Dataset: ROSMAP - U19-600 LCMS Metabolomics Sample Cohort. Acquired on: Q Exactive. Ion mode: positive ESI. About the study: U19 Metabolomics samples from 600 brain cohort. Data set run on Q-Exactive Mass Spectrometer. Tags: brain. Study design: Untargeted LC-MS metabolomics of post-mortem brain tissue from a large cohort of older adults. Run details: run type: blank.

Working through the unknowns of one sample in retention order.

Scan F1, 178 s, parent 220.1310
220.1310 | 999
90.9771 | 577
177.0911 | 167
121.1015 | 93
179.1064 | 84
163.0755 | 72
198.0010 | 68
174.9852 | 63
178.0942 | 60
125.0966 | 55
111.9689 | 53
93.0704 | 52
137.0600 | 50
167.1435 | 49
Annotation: Ion formula probably C11H19NNaO2+. This ion alone may not settle the call.

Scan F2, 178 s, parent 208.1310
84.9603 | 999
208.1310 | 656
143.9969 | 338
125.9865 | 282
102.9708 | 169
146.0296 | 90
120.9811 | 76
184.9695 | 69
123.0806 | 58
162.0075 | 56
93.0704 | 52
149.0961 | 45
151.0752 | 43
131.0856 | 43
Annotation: No formula scored well. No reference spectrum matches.

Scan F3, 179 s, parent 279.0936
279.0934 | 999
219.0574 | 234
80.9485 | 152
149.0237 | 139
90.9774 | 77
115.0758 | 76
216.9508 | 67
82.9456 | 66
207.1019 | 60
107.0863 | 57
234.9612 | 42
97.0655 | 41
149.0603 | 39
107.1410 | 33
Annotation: Composition C18H16OP+; not identified further. A better scan would help confirm this.

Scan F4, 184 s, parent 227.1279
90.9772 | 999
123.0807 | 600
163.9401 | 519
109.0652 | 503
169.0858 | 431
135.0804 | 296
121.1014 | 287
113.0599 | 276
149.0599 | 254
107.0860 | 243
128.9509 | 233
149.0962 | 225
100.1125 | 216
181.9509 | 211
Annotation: Composition C12H19O4+; not identified further. Confidence 0.99.
Fragment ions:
107.0860 C8H11+
109.0652 C7H9O+
113.0599 C6H9O2+
121.1014 C9H13+
123.0807 C8H11O+
135.0804 C9H11O+ loss of C3H8O3
149.0599 C9H9O2+ loss of C3H10O2
149.0962 C10H13O+ loss of C2H6O3
169.0858 C9H13O3+ loss of C3H6O

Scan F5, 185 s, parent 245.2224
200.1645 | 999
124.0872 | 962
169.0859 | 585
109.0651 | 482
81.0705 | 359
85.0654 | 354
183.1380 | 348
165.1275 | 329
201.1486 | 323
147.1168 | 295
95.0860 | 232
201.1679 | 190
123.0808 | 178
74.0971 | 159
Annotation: Precursor loses C2H7N to 200.1645. Fragments with one fitting formula: 85.0654 C5H9O+, 74.0971 C4H12N+. No formula scored well. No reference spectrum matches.

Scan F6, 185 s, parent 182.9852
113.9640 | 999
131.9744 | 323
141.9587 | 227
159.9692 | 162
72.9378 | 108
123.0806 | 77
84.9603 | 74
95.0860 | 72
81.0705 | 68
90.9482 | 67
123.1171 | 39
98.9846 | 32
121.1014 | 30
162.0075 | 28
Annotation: Likely inorganic or metal-containing ion. Confidence 0.80.

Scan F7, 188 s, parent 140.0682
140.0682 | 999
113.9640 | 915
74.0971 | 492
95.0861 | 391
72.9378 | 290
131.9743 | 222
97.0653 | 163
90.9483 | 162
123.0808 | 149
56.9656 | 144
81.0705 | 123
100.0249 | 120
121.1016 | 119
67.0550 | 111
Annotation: No formula scored well. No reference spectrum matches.

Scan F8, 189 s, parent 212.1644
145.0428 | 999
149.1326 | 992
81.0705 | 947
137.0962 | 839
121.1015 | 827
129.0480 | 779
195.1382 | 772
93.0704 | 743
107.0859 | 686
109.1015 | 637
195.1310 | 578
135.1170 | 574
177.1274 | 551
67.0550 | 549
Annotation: Composition C12H22NO2+; not identified further. Confidence 1.00.
Fragment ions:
67.0550 C5H7+
81.0705 C6H9+
93.0704 C7H9+
107.0859 C8H11+
109.1015 C8H13+
121.1015 C9H13+ loss of C3H9NO2
135.1170 C10H15+ loss of C2H7NO2
137.0962 C9H13O+ loss of C3H9NO
149.1326 C11H17+ loss of CH5NO2
177.1274 C12H17O+ loss of H2O + NH3
195.1382 C12H19O2+ loss of NH3

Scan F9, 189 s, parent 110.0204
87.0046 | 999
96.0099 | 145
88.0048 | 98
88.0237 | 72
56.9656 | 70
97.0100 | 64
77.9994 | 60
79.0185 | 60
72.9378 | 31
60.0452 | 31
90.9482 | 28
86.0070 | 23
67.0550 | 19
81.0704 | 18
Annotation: Reads as magnesium adduct ion (MgC2H4N3O+). A better scan would help confirm this. Confidence 0.89.

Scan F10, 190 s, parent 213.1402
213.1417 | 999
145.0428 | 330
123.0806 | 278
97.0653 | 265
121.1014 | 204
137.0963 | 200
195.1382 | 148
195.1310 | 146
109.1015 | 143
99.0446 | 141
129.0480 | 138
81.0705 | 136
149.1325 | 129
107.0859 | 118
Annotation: Precursor loses H2O to 195.1310. Fragments with one fitting formula: 149.1325 C11H17+, 121.1014 C9H13+, 109.1015 C8H13+, 107.0859 C8H11+, 81.0705 C6H9+. No formula scored well. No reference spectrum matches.

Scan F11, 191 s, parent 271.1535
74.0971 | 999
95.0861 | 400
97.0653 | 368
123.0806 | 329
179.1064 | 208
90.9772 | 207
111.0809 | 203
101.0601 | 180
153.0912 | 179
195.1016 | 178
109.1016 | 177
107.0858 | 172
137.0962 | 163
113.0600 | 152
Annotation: Precursor loses C6H10O5 to 109.1016. Fragments with one fitting formula: 137.0962 C9H13O+, 123.0806 C8H11O+, 113.0600 C6H9O2+, 111.0809 C7H11O+, 109.1016 C8H13+, 107.0858 C8H11+, 101.0601 C5H9O2+, 97.0653 C6H9O+, 95.0861 C7H11+, 74.0971 C4H12N+. No formula scored well. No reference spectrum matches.

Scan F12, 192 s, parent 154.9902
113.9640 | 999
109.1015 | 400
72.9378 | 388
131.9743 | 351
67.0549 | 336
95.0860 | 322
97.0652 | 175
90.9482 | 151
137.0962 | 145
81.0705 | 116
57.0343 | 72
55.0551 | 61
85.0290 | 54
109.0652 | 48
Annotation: Reads as iron adduct ion (FeC4H7N2O+). Confidence 0.95.

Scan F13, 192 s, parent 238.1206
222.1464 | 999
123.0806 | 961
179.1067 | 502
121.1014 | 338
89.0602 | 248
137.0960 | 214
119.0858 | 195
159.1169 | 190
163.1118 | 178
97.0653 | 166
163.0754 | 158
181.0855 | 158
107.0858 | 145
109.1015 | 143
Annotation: Ion formula probably C11H21KNO2+. This ion alone may not settle the call. Confidence 0.82.
Fragment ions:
97.0653 C6H9O+
107.0858 C8H11+
109.1015 C8H13+
119.0858 C9H11+
121.1014 C9H13+
123.0806 C8H11O+
137.0960 C9H13O+
163.1118 C11H15O+ loss of H6KNO

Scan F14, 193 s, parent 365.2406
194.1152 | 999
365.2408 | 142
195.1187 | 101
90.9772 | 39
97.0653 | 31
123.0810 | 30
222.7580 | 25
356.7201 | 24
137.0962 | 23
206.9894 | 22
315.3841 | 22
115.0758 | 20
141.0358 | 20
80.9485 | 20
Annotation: Ion formula probably C18H34N2NaO4+. Confidence 0.81.
Fragment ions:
194.1152 C9H17NNaO2+
365.2408 C18H34N2NaO4+ (precursor)

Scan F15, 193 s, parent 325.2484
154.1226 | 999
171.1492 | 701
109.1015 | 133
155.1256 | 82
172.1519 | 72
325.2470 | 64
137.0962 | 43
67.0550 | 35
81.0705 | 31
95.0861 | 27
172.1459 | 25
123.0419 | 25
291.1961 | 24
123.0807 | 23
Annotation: C18H33N2O3+; most likely C18H32N2O3 as [M+H]+. No structure assigned. Confidence 0.83.
Fragment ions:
109.1015 C8H13+
137.0962 C9H13O+
154.1226 C9H16NO+
171.1492 C9H19N2O+
325.2470 C18H33N2O3+ (precursor)
